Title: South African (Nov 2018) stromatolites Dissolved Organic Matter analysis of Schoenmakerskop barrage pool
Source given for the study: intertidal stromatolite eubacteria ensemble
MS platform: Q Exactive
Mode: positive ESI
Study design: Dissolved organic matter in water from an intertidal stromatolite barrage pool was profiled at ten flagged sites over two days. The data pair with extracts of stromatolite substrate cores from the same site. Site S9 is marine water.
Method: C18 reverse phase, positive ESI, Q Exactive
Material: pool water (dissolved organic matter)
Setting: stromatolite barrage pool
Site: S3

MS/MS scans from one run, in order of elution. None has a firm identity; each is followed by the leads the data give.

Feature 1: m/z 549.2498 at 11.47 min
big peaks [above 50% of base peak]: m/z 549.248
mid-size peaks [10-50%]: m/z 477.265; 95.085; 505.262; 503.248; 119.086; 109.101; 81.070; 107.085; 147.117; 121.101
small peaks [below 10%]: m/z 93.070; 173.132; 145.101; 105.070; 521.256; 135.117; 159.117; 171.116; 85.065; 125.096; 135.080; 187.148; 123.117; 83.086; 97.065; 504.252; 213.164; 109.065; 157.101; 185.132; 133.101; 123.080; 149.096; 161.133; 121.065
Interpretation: Likely formula C33H32N4O4 ([M+H]+, ion C33H33N4O4+). Likely class: Tetrapyrroles and derivatives. A better scan would help confirm this.
Annotated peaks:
  549.248 = C33H33N4O4+ (precursor)
  521.256 = C32H33N4O3+
  477.265 = C31H33N4O+
  213.164 = C16H21+
  187.148 = C14H19+
  185.132 = C14H17+
  173.132 = C13H17+
  171.116 = C13H15+
  161.133 = C12H17+
  159.117 = C12H15+
  157.101 = C12H13+
  149.096 = C10H13O+
  147.117 = C11H15+
  145.101 = C11H13+
  135.117 = C10H15+
  135.080 = C9H11O+
  125.096 = C8H13O+
  123.117 = C9H15+
  121.065 = C8H9O+
  119.086 = C9H11+
  109.101 = C8H13+
  109.065 = C7H9O+
  107.085 = C8H11+
  105.070 = C8H9+
  97.065 = C6H9O+
  95.085 = C7H11+
  93.070 = C7H9+
  85.065 = C5H9O+
  83.086 = C6H11+
  81.070 = C6H9+
Possible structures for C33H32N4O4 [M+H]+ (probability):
  C=Cc1c(C)c2cc3nc4c5c6nc(cc7[nH]c(cc1[nH]2)c(C)c7CC)C(C)=C6C(=O)OC5(O)C(=O)CCC4C3C: 0.15
  C=Cc1c(C)c2cc3nc(c4c5[nH]c(cc6nc(cc1[nH]2)C(C)=C6CC)c(C)c5C(=O)OC4=O)C(CCC=O)C3C (in silico): 0.06
  other: 0.79

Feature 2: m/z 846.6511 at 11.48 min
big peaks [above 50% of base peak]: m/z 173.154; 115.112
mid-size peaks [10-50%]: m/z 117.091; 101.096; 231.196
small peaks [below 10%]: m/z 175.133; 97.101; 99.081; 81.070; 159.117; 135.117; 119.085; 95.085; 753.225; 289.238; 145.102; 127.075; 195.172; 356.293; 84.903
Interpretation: Likely formula C43H88O14 ([M+NH4]+, ion C43H92NO14+). Likely class: Organooxygen compounds.
Annotated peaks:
  231.196 = C13H27O3+
  175.133 = C9H19O3+
  173.154 = C10H21O2+
  159.117 = C12H15+
  135.117 = C10H15+
  119.085 = C9H11+
  117.091 = C6H13O2+
  115.112 = C7H15O+
  101.096 = C6H13O+
  99.081 = C6H11O+
  97.101 = C7H13+
  95.085 = C7H11+
  81.070 = C6H9+
Possible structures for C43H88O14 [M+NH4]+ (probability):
  CCCCOCC(C)OCC(C)OCC(C)OCC(C)OCC(C)OCC(C)OCC(C)OCC(C)OCC(C)OCC(C)OCC(C)OCC(C)OCC(C)O (in silico): 0.17
  CCCCOC(C)COC(C)COC(C)COC(C)COC(C)COC(C)COC(C)COC(C)COC(C)COC(C)COC(C)COC(C)COC(C)CO: 0.09
  other: 0.74

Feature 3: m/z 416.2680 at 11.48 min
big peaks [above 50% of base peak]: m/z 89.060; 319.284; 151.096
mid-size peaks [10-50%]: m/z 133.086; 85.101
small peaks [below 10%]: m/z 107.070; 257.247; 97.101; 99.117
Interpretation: [M+NH4]+ of C18H38O7S; probably 2-[2-(2-dodecoxyethoxy)ethoxy]ethyl hydrogen sulfate, CCCCCCCCCCCCOCCOCCOCCOS(=O)(=O)O or a near isomer. Likely class: Organic sulfuric acids and derivatives.
Annotated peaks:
  319.284 = C18H39O4+
  257.247 = C16H33O2+
  151.096 = C6H15O4+
  107.070 = C4H11O3+
  89.060 = C4H9O2+
  85.101 = C6H13+
Possible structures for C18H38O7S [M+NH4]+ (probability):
  2-[2-(2-dodecoxyethoxy)ethoxy]ethyl hydrogen sulfate, CCCCCCCCCCCCOCCOCCOCCOS(=O)(=O)O: 0.70
  other: 0.30

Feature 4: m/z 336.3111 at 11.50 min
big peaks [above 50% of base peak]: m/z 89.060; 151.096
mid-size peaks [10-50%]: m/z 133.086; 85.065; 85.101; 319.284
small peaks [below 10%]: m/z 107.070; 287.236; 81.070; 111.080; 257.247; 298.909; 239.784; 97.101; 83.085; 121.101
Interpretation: [M+NH4]+ of C18H38O4; probably Triethylene Glycol Monododecyl Ether, CCCCCCCCCCCCOCCOCCOCCO or a near isomer. Likely class: Organooxygen compounds.
Annotated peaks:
  319.284 = C18H39O4+
  151.096 = C6H15O4+
  107.070 = C4H11O3+
  85.101 = C6H13+
  85.065 = C5H9O+
Possible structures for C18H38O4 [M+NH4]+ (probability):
  Triethylene Glycol Monododecyl Ether, CCCCCCCCCCCCOCCOCCOCCO: 0.71
  2-[2-[2-(10-methylundecoxy)ethoxy]ethoxy]ethanol, CC(C)CCCCCCCCCOCCOCCOCCO: 0.06
  2-[2-[2-(3-methylundecoxy)ethoxy]ethoxy]ethanol, CCCCCCCCC(C)CCOCCOCCOCCO: 0.05
  2-[2-[2-(9-methylundecoxy)ethoxy]ethoxy]ethanol, CCC(C)CCCCCCCCOCCOCCOCCO: 0.04
  2-[2-[2-(5-methylundecoxy)ethoxy]ethoxy]ethanol, CCCCCCC(C)CCCCOCCOCCOCCO: 0.03
  other: 0.11

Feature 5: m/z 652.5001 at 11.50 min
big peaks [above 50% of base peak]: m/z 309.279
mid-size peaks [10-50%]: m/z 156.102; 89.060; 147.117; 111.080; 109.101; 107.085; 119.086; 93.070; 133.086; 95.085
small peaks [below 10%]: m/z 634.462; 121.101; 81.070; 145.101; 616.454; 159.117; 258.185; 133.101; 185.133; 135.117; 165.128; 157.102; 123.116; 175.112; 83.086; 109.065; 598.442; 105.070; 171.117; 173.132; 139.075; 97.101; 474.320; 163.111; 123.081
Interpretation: Tentative composition C34H70NO10+. A better scan would help confirm this.
Annotated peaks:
  309.279 = C20H37O2+
  258.185 = C17H24NO+
  185.133 = C14H17+
  175.112 = C12H15O+
  173.132 = C13H17+
  171.117 = C13H15+
  165.128 = C11H17O+
  163.111 = C11H15O+
  159.117 = C12H15+
  157.102 = C12H13+
  156.102 = C8H14NO2+
  147.117 = C11H15+
  145.101 = C11H13+
  139.075 = C8H11O2+
  135.117 = C10H15+
  123.116 = C9H15+
  119.086 = C9H11+
  111.080 = C7H11O+
  109.101 = C8H13+
  109.065 = C7H9O+
  107.085 = C8H11+
  105.070 = C8H9+
  97.101 = C7H13+
  95.085 = C7H11+
  93.070 = C7H9+
  83.086 = C6H11+
  81.070 = C6H9+

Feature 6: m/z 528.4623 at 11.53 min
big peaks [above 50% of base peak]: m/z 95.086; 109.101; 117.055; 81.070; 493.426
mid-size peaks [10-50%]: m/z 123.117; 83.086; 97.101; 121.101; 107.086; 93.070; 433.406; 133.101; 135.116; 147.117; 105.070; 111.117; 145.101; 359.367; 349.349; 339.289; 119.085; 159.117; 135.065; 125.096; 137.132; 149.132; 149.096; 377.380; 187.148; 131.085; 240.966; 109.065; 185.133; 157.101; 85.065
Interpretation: Likely formula C31H58O5 ([M+NH4]+, ion C31H62NO5+). Likely class: Glycerolipids.
Annotated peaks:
  493.426 = C31H57O4+
  339.289 = C21H39O3+
  187.148 = C14H19+
  159.117 = C12H15+
  157.101 = C12H13+
  149.132 = C11H17+
  149.096 = C10H13O+
  147.117 = C11H15+
  145.101 = C11H13+
  137.132 = C10H17+
  135.116 = C10H15+
  135.065 = C5H11O4+
  131.085 = C10H11+
  125.096 = C8H13O+
  123.117 = C9H15+
  119.085 = C9H11+
  117.055 = C5H9O3+
  111.117 = C8H15+
  109.101 = C8H13+
  109.065 = C7H9O+
  107.086 = C8H11+
  105.070 = C8H9+
  97.101 = C7H13+
  95.086 = C7H11+
  93.070 = C7H9+
  85.065 = C5H9O+
  83.086 = C6H11+
  81.070 = C6H9+

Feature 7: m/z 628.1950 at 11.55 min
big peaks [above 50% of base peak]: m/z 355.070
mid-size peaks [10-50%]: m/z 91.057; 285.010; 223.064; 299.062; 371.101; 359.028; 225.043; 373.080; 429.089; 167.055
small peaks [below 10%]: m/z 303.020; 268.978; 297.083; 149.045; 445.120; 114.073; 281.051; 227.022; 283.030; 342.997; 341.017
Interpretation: Likely siloxane background ion.

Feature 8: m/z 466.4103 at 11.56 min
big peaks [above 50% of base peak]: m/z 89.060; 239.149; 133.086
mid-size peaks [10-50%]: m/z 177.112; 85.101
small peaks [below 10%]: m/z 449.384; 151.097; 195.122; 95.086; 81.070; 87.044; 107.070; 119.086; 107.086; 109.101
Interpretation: [M+NH4]+ of C25H52O6; a weak lead is CCCCCCCCCCCCCCCOCCOCCOCCOCCOCCO or something close to it. Likely class: Organooxygen compounds.
Annotated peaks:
  449.384 = C25H53O6+
  239.149 = C10H23O6+
  195.122 = C8H19O5+
  151.097 = C6H15O4+
  85.101 = C6H13+
Possible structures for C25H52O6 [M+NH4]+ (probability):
  CCCCCCCCCCCCCCCOCCOCCOCCOCCOCCO: 0.52
  other: 0.48
